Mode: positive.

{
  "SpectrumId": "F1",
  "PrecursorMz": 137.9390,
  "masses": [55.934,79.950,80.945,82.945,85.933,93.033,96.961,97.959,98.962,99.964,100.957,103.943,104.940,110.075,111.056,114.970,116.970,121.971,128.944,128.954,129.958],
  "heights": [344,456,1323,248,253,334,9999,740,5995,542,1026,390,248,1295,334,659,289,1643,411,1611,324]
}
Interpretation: Likely inorganic or metal-containing ion. RT 1.6 min.

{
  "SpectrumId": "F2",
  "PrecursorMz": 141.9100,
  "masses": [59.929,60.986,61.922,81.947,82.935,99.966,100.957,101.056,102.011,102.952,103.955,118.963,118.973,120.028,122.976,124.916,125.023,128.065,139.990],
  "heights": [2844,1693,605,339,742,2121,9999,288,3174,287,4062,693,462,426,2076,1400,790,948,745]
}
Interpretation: Likely inorganic or metal-containing ion. RT 1.6 min.

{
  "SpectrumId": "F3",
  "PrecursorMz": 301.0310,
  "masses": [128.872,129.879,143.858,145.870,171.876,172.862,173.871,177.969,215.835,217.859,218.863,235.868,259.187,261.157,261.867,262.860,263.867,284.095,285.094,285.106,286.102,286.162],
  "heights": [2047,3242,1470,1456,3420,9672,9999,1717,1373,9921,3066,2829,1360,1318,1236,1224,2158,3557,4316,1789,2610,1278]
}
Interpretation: Likely inorganic or metal-containing ion. RT 1.6 min.

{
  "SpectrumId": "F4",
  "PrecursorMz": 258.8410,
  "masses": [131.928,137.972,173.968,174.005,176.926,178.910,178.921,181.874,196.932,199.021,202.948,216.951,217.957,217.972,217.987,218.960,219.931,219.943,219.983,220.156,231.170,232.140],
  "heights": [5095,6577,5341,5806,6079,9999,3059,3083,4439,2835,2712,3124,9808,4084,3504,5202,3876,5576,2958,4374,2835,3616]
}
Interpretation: Likely inorganic or metal-containing ion. RT 1.6 min.

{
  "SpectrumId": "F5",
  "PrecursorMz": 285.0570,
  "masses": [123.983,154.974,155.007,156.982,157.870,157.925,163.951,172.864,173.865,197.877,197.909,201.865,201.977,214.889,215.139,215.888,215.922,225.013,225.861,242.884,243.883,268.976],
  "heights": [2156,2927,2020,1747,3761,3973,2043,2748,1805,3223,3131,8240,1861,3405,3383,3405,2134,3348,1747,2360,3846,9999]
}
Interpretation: Likely inorganic or metal-containing ion. RT 1.6 min.

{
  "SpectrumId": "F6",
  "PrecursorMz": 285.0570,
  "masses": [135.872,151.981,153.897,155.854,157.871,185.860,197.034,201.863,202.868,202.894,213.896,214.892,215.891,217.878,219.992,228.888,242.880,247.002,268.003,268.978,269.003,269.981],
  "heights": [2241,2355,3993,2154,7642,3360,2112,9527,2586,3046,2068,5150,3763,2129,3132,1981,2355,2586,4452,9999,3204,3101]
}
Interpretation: Likely inorganic or metal-containing ion. RT 1.6 min.

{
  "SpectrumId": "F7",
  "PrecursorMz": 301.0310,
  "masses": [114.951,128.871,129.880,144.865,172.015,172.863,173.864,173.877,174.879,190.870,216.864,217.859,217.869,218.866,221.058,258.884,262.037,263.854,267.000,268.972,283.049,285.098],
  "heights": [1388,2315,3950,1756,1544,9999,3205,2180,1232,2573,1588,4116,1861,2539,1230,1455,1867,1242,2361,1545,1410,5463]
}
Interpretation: Likely inorganic or metal-containing ion. RT 1.6 min.

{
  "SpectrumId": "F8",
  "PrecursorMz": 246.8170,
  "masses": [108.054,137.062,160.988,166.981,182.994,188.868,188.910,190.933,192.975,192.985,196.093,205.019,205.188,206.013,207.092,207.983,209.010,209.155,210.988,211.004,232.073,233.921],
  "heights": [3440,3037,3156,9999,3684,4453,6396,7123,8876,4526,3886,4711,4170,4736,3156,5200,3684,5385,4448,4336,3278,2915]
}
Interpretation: Unknown. RT 1.6 min.

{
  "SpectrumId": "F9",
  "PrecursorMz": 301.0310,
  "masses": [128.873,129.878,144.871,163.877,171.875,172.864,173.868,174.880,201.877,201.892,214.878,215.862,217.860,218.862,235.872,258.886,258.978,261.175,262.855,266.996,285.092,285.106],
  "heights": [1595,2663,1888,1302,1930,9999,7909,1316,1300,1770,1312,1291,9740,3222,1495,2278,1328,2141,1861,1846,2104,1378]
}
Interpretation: Likely inorganic or metal-containing ion. RT 1.6 min.

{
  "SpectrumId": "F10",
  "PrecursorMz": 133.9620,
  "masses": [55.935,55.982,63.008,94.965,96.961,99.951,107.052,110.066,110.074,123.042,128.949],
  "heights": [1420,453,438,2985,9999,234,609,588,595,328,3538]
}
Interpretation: Likely inorganic or metal-containing ion. RT 1.7 min.

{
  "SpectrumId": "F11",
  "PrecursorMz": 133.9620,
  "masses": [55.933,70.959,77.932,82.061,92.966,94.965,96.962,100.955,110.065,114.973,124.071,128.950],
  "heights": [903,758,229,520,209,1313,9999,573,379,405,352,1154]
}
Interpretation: Likely inorganic or metal-containing ion. RT 1.7 min.

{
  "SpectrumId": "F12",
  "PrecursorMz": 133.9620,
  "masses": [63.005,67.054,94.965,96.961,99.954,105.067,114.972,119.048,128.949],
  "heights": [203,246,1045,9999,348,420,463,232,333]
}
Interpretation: Likely inorganic or metal-containing ion. RT 1.7 min.

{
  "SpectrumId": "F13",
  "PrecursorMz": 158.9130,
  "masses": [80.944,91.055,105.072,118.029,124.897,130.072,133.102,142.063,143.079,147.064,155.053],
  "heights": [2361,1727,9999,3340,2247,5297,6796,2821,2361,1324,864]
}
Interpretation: No annotation. RT 1.7 min.

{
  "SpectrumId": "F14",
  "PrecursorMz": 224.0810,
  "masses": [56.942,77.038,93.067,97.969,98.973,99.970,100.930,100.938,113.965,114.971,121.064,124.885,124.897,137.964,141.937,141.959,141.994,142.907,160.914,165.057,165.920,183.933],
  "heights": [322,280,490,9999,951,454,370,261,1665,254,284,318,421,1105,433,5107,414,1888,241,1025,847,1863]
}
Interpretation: Likely inorganic or metal-containing ion. RT 1.8 min.

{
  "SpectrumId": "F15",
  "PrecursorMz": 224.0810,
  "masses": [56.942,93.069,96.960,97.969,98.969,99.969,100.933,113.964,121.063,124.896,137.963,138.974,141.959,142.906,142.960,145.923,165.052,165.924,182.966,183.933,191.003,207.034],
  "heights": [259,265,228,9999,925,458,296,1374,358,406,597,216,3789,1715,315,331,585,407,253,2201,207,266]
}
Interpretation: Likely inorganic or metal-containing ion. RT 1.8 min.

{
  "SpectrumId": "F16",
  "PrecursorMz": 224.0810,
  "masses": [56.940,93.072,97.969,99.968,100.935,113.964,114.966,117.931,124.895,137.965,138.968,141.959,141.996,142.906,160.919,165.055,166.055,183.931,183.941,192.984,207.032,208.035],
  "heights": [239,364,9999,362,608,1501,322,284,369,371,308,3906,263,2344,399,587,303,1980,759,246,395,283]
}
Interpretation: Likely inorganic or metal-containing ion. RT 1.8 min.

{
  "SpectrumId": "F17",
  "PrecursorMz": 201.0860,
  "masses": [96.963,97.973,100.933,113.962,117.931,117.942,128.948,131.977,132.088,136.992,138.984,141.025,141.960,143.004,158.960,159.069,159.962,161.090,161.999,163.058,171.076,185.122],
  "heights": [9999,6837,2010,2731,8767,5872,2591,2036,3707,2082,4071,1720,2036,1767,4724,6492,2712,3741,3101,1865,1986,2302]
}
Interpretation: Mass differences fit CH2O to 171.076. RT 1.8 min.

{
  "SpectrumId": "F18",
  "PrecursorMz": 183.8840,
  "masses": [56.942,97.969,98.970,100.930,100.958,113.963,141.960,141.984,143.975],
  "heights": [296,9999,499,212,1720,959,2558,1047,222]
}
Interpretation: Likely inorganic or metal-containing ion. RT 1.8 min.

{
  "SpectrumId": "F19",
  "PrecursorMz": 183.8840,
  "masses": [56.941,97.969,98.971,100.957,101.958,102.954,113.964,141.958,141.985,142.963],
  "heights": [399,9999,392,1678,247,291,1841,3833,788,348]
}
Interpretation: Likely inorganic or metal-containing ion. RT 1.8 min.

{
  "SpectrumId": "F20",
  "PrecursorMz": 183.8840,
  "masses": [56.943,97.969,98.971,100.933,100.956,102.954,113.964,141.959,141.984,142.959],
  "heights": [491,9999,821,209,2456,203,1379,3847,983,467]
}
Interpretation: Likely inorganic or metal-containing ion. RT 1.8 min.

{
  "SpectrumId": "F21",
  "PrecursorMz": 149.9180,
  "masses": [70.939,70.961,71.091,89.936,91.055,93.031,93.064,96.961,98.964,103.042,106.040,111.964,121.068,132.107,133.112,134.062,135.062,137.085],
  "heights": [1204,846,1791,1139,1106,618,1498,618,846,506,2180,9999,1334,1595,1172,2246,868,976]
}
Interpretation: Unknown. RT 1.8 min.

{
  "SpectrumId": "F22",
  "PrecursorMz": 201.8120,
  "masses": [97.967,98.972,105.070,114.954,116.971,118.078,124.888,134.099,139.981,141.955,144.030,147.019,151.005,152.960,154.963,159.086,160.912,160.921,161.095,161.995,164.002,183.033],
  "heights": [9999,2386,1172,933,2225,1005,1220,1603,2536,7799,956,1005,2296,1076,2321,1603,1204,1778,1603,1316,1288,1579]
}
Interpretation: Likely inorganic or metal-containing ion. RT 1.8 min.

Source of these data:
Acquired on: Xevo TQ MS
Run type: blank
Project: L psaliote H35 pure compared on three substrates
